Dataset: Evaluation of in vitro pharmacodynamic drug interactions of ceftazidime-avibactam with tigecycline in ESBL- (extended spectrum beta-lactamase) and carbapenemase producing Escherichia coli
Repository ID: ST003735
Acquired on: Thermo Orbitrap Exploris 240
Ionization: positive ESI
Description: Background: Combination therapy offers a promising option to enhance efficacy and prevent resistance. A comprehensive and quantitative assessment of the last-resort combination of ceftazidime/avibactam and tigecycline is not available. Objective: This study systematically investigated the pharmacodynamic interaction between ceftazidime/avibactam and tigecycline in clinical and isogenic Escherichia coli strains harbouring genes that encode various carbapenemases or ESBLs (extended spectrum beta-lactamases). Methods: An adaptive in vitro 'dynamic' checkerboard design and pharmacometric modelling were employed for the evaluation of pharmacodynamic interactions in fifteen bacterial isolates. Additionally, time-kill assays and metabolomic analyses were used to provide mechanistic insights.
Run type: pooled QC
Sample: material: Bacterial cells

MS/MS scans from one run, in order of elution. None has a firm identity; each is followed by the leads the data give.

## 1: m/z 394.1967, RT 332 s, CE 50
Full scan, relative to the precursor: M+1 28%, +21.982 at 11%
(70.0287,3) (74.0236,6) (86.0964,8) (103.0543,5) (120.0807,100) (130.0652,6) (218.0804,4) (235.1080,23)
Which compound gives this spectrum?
Likely formula C19H27N3O6 ([M+H]+, ion C19H28N3O6+). Class: Polypeptides. (p = 0.92).
Peak assignments: 235.1080 = C12H15N2O3+ | 130.0652 = C9H8N+ | 120.0807 = C8H10N+ | 103.0543 = C8H7+ | 86.0964 = C5H12N+ | 74.0236 = C2H4NO2+
Candidates for C19H27N3O6 [M+H]+, with the chance of each: Asp-Phe-Leu, CC(C)CC(NC(=O)C(Cc1ccccc1)NC(=O)C(N)CC(=O)O)C(=O)O: 0.30 | Asp-Phe-Ile, CCC(C)C(NC(=O)C(Cc1ccccc1)NC(=O)C(N)CC(=O)O)C(=O)O: 0.18 | something else: 0.52

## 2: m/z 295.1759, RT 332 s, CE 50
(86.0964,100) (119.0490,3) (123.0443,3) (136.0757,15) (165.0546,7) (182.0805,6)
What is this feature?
Tentative composition C14H23N4O3+. This ion alone may not settle the call. (p = 0.75) The spectrum may be mixed.
Peak assignments: 182.0805 = C9H12NO3+ | 165.0546 = C9H9O3+ | 136.0757 = C8H10NO+ | 86.0964 = C5H12N+

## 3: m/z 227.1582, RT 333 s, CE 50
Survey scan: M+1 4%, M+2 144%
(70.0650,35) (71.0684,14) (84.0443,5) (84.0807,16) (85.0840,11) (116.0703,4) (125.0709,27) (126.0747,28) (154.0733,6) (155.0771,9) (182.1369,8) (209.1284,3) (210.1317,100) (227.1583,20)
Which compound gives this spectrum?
The ion is C11H20N3O2+. What was isolated is the M+1 isotope of that ion.

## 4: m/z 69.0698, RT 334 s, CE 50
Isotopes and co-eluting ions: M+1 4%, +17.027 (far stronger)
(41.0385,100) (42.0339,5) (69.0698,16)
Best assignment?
Tentative composition C5H9+. (p = 0.88).
Peak assignments: 69.0698 = C5H9+ precursor | 41.0385 = C3H5+ loss of C2H4
Candidates for C5H10O [M+H-H2O]+, with the chance of each: 2-methyl-3-buten-2-ol, C=CC(C)(C)O: 0.11 | PRENOL, CC(C)=CCO: 0.04 | something else: 0.85

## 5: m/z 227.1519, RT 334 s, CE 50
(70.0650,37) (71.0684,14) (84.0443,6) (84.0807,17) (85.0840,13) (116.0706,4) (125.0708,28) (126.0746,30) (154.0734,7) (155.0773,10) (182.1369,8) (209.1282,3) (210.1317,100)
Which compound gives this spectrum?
Small ions: 125.0708 C6H9N2O+, 84.0807 C5H10N+, 84.0443 C4H6NO+, 70.0650 C4H8N+. Commonly read as 84.0807 (lysine or pipecolate immonium), 70.0650 (proline immonium), though other structures fit. No formula scored well. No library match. The spectrum may be mixed.

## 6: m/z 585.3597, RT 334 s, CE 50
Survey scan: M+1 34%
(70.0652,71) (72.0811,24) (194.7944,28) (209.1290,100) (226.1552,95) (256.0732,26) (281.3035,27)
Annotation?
Small ions: 72.0811 C4H10N+, 70.0652 C4H8N+. Commonly read as 70.0652 (proline immonium), though other structures fit. No formula scored well. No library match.

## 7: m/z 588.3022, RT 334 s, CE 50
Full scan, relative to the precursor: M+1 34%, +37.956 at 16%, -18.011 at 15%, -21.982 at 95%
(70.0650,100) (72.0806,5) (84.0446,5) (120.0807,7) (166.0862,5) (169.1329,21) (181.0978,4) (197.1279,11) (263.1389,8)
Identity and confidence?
Tentatively CC(C)C(NC(=O)C1CCCN1)C(=O)NC(CCC(=O)O)C(=O)N1CCCC1C(=O)NC(Cc1ccccc1)C(=O)O or a related isomer (C29H41N5O8, [M+H]+). (p = 0.52).
Peak assignments: 263.1389 = C14H19N2O3+ | 197.1279 = C10H17N2O2+ | 169.1329 = C9H17N2O+ | 166.0862 = C9H12NO2+ | 120.0807 = C8H10N+ | 84.0446 = C4H6NO+ | 72.0806 = C4H10N+ | 70.0650 = C4H8N+
Candidates for C29H41N5O8 [M+H]+, with the chance of each: CC(C)C(NC(=O)C1CCCN1)C(=O)NC(CCC(=O)O)C(=O)N1CCCC1C(=O)NC(Cc1ccccc1)C(=O)O: 0.39 | CC(C)C(N)C(=O)N1CCCC1C(=O)NC(CCC(=O)O)C(=O)N1CCCC1C(=O)NC(Cc1ccccc1)C(=O)O (in silico): 0.06 | something else: 0.55

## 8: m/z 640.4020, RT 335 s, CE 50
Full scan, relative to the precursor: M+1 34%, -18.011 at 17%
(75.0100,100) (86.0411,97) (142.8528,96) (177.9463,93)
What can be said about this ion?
The ion is C30H54N7O8+. This ion alone may not settle the call. Much of the strong signal is not assigned to this ion.
